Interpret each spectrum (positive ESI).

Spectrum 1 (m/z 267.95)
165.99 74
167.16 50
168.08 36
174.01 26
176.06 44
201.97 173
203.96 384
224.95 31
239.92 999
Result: Reads as inorganic or metal-containing ion. This scan alone may not settle the call. Confidence 0.78. Eluted at 56.2 min. Energy setting: 35.

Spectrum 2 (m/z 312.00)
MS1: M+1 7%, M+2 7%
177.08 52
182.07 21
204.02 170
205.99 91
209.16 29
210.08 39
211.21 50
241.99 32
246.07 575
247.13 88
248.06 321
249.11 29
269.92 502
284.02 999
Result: Reads as inorganic or metal-containing ion. This scan alone may not settle the call. Confidence 0.78. Eluted at 56.3 min. Energy setting: 35.

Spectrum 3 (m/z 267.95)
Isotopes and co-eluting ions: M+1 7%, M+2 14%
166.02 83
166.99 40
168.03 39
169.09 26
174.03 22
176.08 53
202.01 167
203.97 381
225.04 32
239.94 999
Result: Reads as inorganic or metal-containing ion. This scan alone may not settle the call. Confidence 0.78. Eluted at 56.2 min. Energy setting: 35.

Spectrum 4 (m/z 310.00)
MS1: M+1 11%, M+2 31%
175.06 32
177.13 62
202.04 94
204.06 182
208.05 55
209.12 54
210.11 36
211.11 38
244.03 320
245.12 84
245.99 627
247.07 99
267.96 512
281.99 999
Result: Reads as inorganic or metal-containing ion. This scan alone may not settle the call. Confidence 0.78. Eluted at 56.0 min. Energy setting: 35.

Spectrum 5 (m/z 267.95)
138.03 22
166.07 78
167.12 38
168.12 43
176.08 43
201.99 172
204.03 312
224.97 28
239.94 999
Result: Reads as inorganic or metal-containing ion. This scan alone may not settle the call. Confidence 0.77. Eluted at 56.2 min. Energy setting: 35.

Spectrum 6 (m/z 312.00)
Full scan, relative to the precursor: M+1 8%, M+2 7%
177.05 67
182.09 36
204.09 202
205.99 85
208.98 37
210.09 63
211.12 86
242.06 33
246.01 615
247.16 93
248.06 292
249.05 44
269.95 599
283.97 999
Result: Reads as inorganic or metal-containing ion. This scan alone may not settle the call. Confidence 0.78. Eluted at 56.1 min. Energy setting: 35.

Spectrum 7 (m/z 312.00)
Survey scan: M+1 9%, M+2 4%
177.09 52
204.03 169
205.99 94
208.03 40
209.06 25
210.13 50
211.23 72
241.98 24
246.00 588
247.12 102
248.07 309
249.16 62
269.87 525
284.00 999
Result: Reads as inorganic or metal-containing ion. This scan alone may not settle the call. Confidence 0.78. Eluted at 56.1 min. Energy setting: 35.

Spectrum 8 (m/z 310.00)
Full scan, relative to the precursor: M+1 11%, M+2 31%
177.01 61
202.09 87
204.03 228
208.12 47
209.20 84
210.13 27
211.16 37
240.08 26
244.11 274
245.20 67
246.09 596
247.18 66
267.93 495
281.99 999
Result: Reads as inorganic or metal-containing ion. This scan alone may not settle the call. Confidence 0.78. Eluted at 56.2 min. Energy setting: 35.

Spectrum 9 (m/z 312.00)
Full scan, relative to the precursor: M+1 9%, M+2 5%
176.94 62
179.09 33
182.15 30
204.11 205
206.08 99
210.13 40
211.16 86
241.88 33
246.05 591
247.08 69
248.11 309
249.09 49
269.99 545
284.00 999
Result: Reads as inorganic or metal-containing ion. This scan alone may not settle the call. Confidence 0.78. Eluted at 56.3 min. Energy setting: 35.

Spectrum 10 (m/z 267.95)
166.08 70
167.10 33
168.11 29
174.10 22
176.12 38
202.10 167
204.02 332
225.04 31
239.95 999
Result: Reads as inorganic or metal-containing ion. This scan alone may not settle the call. Confidence 0.78. Eluted at 56.1 min. Energy setting: 35.

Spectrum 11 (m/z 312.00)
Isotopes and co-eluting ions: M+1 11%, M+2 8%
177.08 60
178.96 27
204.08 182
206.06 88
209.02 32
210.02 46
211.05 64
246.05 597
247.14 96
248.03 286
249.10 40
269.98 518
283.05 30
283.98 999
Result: Reads as inorganic or metal-containing ion. This scan alone may not settle the call. Confidence 0.78. Eluted at 56.2 min. Energy setting: 35.

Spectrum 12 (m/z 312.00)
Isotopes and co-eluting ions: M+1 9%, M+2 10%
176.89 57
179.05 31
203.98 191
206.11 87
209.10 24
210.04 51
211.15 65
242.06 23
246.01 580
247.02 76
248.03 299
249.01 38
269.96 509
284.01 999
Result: Reads as inorganic or metal-containing ion. This scan alone may not settle the call. Confidence 0.78. Eluted at 56.2 min. Energy setting: 35.

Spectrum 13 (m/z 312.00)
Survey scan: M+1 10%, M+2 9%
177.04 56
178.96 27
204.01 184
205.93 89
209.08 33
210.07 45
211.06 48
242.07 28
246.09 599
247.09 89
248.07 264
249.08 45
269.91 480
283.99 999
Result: Reads as inorganic or metal-containing ion. This scan alone may not settle the call. Confidence 0.78. Eluted at 56.0 min. Energy setting: 35.

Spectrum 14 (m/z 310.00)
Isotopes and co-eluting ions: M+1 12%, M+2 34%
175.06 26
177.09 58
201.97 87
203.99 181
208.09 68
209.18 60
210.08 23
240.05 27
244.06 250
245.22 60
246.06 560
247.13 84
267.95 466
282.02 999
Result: Reads as inorganic or metal-containing ion. This scan alone may not settle the call. Confidence 0.78. Eluted at 56.1 min. Energy setting: 35.

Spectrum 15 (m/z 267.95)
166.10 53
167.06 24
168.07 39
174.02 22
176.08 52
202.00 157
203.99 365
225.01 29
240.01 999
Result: Reads as inorganic or metal-containing ion. This scan alone may not settle the call. Confidence 0.78. Eluted at 56.3 min. Energy setting: 35.

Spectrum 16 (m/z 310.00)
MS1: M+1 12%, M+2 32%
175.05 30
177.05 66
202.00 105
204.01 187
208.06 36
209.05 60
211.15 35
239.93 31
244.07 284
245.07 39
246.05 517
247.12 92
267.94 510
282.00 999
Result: Reads as inorganic or metal-containing ion. This scan alone may not settle the call. Confidence 0.78. Eluted at 56.3 min. Energy setting: 35.

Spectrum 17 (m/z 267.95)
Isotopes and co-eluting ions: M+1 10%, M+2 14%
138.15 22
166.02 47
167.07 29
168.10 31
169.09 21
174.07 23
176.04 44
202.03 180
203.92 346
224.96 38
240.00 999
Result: Reads as inorganic or metal-containing ion. This scan alone may not settle the call. Confidence 0.78. Eluted at 56.2 min. Energy setting: 35.

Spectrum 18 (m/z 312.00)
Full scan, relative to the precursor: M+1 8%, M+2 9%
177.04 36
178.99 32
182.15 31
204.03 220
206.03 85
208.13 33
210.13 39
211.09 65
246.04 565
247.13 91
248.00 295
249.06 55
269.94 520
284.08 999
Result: Reads as inorganic or metal-containing ion. This scan alone may not settle the call. Confidence 0.78. Eluted at 56.2 min. Energy setting: 35.

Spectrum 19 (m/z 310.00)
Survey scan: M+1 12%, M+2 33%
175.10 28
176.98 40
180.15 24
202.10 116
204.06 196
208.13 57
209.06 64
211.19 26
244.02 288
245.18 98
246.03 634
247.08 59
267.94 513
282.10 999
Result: Reads as inorganic or metal-containing ion. This scan alone may not settle the call. Confidence 0.78. Eluted at 56.1 min. Energy setting: 35.

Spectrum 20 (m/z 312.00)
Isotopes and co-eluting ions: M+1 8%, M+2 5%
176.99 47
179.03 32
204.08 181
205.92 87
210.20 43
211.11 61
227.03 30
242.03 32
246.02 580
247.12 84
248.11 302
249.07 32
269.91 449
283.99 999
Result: Reads as inorganic or metal-containing ion. This scan alone may not settle the call. Confidence 0.78. Eluted at 56.2 min. Energy setting: 35.

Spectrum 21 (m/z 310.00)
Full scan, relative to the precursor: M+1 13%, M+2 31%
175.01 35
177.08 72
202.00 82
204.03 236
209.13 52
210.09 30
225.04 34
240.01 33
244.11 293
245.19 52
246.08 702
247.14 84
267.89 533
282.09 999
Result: Reads as inorganic or metal-containing ion. This scan alone may not settle the call. Confidence 0.78. Eluted at 56.0 min. Energy setting: 35.

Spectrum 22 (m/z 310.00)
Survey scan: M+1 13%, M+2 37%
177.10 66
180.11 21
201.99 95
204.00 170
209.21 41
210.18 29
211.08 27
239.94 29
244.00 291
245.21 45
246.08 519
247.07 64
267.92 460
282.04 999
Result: Reads as inorganic or metal-containing ion. This scan alone may not settle the call. Confidence 0.78. Eluted at 56.3 min. Energy setting: 35.

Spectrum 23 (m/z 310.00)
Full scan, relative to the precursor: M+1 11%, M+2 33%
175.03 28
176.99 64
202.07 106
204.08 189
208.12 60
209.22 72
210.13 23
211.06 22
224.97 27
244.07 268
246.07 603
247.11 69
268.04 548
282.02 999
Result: Reads as inorganic or metal-containing ion. This scan alone may not settle the call. Confidence 0.78. Eluted at 56.2 min. Energy setting: 35.

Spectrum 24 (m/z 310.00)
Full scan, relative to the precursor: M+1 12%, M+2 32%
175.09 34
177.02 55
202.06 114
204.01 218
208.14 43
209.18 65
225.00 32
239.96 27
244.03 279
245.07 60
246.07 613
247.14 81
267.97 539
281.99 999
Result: Reads as inorganic or metal-containing ion. This scan alone may not settle the call. Confidence 0.78. Eluted at 56.2 min. Energy setting: 35.

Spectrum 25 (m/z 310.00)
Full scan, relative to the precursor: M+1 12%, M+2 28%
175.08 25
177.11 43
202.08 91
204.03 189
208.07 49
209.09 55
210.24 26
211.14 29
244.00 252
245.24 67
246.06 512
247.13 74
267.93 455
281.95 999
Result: Reads as inorganic or metal-containing ion. This scan alone may not settle the call. Confidence 0.78. Eluted at 56.2 min. Energy setting: 35.

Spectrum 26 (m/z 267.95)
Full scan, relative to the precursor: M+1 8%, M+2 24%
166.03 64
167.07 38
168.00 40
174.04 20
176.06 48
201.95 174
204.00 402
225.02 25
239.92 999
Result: Reads as inorganic or metal-containing ion. This scan alone may not settle the call. Confidence 0.78. Eluted at 56.1 min. Energy setting: 35.

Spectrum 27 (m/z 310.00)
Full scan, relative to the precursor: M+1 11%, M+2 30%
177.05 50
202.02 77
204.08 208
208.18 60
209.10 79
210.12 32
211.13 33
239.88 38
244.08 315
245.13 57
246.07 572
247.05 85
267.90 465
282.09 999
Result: Reads as inorganic or metal-containing ion. This scan alone may not settle the call. Confidence 0.78. Eluted at 56.1 min. Energy setting: 35.

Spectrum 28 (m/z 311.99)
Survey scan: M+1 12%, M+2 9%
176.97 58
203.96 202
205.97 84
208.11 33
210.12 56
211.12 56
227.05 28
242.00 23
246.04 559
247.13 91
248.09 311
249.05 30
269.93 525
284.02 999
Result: Reads as inorganic or metal-containing ion. This scan alone may not settle the call. Confidence 0.78. Eluted at 56.1 min. Energy setting: 35.

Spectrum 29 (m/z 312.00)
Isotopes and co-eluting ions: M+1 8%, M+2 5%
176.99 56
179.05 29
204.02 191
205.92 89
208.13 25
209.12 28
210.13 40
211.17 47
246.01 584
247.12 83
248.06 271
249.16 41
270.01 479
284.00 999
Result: Reads as inorganic or metal-containing ion. This scan alone may not settle the call. Confidence 0.78. Eluted at 56.0 min. Energy setting: 35.

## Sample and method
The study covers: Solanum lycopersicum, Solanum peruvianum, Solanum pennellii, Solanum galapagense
Acquired on: LTQ-FT (Thermo Fisher Scientific)
Sample: organism: Solanum lycopersicum; tissue: fruit; cultivar: Micro-Tom
Title: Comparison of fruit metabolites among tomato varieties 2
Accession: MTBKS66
